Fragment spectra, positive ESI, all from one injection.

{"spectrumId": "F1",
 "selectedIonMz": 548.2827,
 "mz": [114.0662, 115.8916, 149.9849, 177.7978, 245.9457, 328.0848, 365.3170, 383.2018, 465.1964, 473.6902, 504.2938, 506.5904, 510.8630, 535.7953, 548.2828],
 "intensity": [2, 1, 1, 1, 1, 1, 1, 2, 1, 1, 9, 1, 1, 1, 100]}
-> Precursor loses CO2 to 504.2938. Low-mass fragments fit 114.0662 C4H8N3O+. CE 20.

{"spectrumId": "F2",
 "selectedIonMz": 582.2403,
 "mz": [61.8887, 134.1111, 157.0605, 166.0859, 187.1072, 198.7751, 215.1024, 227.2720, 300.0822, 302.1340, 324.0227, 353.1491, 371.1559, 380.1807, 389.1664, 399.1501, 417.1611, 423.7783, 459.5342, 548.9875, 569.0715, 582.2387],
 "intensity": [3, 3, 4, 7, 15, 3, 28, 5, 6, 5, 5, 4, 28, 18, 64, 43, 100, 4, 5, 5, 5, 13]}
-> Tentative composition C25H36N5O11+. CE 20.
Peak formulas, by exact mass: m/z 157.0605 C6H9N2O3+; m/z 166.0859 C9H12NO2+; m/z 187.1072 C8H15N2O3+; m/z 215.1024 C9H15N2O4+; m/z 389.1664 C15H25N4O8+; m/z 417.1611 C16H25N4O9+; m/z 582.2387 precursor

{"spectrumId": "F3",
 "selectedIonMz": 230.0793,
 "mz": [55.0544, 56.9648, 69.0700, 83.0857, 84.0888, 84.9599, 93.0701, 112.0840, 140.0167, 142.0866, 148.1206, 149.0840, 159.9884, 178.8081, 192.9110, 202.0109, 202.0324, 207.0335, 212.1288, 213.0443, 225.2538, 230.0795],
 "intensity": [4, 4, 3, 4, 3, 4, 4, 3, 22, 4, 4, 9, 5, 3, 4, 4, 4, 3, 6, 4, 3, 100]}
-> Low-mass fragments fit 142.0866 C7H12NO2+, 93.0701 C7H9+, 83.0857 C6H11+, 69.0700 C5H9+, 55.0544 C4H7+. CE 25.

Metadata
Species named by the depositors: Homo sapiens
Data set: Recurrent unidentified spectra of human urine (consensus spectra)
